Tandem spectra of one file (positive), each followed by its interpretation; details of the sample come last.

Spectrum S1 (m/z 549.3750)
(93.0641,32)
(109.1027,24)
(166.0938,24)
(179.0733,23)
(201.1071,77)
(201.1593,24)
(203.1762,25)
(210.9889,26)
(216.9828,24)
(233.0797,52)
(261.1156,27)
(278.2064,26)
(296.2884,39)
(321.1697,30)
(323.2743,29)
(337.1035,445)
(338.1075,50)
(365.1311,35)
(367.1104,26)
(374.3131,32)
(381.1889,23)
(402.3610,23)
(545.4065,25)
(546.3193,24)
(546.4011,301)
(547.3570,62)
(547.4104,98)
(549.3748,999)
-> Ion formula probably C30H54NaO7+. This ion alone may not settle the call. Eluted at 8.3 min.

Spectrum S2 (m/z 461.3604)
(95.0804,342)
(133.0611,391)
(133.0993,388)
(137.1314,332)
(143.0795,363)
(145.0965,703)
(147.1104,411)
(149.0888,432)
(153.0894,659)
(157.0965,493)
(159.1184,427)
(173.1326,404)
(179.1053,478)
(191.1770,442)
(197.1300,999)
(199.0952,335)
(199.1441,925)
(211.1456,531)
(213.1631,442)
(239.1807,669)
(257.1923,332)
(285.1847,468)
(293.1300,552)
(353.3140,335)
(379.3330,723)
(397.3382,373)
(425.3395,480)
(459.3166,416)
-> Ion formula probably C29H49O4+. Eluted at 8.4 min.

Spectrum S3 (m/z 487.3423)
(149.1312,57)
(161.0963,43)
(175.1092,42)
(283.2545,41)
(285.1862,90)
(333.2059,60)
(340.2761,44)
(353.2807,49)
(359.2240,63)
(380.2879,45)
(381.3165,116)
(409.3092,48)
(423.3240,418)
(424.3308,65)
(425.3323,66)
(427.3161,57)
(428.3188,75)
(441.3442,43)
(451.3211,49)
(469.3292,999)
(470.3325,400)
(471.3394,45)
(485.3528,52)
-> C30H47O5+; most likely C30H46O5 as [M+H]+. No structure assigned. This scan alone may not settle the call. Confidence 0.83. Eluted at 8.1 min.
Peak assignments: 149.1312 C11H17+ | 161.0963 C11H13O+ | 333.2059 C20H29O4+ | 409.3092 C28H41O2+ | 423.3240 C29H43O2+ | 451.3211 C30H43O3+ | 469.3292 C30H45O4+

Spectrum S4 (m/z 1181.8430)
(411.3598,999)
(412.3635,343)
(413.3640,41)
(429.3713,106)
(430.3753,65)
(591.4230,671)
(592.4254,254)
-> Ion formula C70H117O14+; adduct and structure open. Some main peaks are unassigned, so the spectrum may be mixed. Eluted at 8.3 min.

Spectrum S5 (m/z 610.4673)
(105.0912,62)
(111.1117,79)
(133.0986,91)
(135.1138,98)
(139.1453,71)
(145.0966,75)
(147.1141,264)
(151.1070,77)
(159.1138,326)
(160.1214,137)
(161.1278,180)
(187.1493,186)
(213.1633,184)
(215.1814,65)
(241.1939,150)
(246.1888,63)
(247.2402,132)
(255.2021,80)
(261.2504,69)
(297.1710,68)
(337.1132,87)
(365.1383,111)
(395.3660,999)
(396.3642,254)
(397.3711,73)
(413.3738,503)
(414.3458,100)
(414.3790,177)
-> C35H64NO7+; most likely C35H60O7 as [M+NH4]+. No structure assigned. Some main peaks are unassigned, so the spectrum may be mixed. Eluted at 8.4 min.

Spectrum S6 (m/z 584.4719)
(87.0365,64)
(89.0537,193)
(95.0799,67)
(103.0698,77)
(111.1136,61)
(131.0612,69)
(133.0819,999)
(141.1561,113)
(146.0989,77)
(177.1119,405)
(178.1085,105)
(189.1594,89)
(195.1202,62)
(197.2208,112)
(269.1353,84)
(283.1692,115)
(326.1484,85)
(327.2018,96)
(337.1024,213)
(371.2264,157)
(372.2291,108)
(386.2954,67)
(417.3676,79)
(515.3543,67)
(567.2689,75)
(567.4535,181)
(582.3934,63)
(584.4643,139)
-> C30H66NO9+; most likely C30H62O9 as [M+NH4]+. No structure assigned. Some main peaks are unassigned, so the spectrum may be mixed. Eluted at 8.0 min.

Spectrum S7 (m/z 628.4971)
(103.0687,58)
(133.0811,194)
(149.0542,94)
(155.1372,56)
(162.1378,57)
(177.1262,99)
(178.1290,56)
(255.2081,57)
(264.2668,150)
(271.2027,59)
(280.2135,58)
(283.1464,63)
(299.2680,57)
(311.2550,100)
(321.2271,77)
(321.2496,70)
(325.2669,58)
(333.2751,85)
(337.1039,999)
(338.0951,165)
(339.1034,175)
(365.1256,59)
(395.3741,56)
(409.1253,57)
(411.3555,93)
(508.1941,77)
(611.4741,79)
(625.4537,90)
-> Ion formula C32H70NO10+; adduct and structure open. This scan alone may not settle the call. Eluted at 8.1 min.

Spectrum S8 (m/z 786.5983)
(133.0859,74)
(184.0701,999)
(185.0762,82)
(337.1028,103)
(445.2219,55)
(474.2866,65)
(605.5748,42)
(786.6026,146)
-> Ion formula C44H85NO8P+; adduct and structure open. Eluted at 8.1 min.

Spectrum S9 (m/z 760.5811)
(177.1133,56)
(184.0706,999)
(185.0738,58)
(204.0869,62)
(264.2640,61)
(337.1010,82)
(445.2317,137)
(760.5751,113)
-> Ion formula C42H83NO8P+; adduct and structure open. Eluted at 8.1 min.

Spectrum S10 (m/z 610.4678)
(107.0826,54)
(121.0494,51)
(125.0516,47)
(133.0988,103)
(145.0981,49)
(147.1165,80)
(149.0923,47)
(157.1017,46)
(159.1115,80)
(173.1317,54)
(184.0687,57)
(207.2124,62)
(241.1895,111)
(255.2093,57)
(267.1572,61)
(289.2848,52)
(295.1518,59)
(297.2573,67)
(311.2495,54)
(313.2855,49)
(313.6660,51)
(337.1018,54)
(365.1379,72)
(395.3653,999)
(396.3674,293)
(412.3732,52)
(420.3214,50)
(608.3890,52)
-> Ion formula probably C35H64NO7+. This scan alone may not settle the call. Some main peaks are unassigned, so the spectrum may be mixed. Eluted at 8.0 min.

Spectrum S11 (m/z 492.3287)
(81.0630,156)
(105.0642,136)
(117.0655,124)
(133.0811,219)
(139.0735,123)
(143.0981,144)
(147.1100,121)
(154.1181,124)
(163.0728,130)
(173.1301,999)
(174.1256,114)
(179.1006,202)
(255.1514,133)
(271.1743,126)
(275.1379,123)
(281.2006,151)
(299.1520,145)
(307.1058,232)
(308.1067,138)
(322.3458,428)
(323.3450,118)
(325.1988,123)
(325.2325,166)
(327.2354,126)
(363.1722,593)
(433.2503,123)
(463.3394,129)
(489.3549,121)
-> Fragments with one fitting formula: 117.0655 C4H9N2O2+. Eluted at 8.2 min.

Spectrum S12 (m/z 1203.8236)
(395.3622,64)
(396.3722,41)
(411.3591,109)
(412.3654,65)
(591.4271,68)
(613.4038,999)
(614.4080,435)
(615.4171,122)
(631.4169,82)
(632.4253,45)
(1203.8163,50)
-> Ion formula probably C70H116NaO14+. Some main peaks are unassigned, so the spectrum may be mixed. Eluted at 8.3 min.

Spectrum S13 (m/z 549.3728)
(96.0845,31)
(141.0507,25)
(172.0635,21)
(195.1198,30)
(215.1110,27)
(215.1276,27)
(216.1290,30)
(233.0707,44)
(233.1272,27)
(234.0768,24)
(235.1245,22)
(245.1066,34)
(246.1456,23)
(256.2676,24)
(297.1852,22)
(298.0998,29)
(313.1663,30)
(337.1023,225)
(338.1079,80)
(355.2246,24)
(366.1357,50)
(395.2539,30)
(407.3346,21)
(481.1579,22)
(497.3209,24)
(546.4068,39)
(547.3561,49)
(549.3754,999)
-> Ion formula probably C30H54NaO7+. This ion alone may not settle the call. Eluted at 8.2 min.

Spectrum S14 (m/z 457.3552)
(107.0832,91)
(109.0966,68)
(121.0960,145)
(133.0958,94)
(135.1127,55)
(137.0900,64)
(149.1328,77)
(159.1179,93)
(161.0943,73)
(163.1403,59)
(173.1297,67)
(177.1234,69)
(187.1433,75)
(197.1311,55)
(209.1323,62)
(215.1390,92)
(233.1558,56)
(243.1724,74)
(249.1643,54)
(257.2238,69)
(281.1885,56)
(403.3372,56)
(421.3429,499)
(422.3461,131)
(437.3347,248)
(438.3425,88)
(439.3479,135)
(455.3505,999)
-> Fragments with one fitting formula: 149.1328 C11H17+, 135.1127 C5H15N2O2+, 121.0960 C4H13N2O2+. Eluted at 8.4 min.

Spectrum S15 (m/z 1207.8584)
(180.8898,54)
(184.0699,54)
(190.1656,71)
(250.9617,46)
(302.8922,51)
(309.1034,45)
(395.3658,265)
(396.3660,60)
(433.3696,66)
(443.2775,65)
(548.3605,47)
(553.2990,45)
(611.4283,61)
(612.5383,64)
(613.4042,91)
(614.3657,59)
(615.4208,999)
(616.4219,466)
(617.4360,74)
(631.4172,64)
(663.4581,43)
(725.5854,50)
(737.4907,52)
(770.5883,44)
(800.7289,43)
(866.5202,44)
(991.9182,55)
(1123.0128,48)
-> Ion formula probably C70H120NaO14+. This ion alone may not settle the call. Some main peaks are unassigned, so the spectrum may be mixed. Eluted at 8.2 min.

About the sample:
Sample origin: Homo sapiens
Mass spectrometer: maXis
Study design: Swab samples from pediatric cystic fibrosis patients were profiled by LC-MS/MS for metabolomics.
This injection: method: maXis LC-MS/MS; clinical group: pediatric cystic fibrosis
Data set: Pediatric CF samples
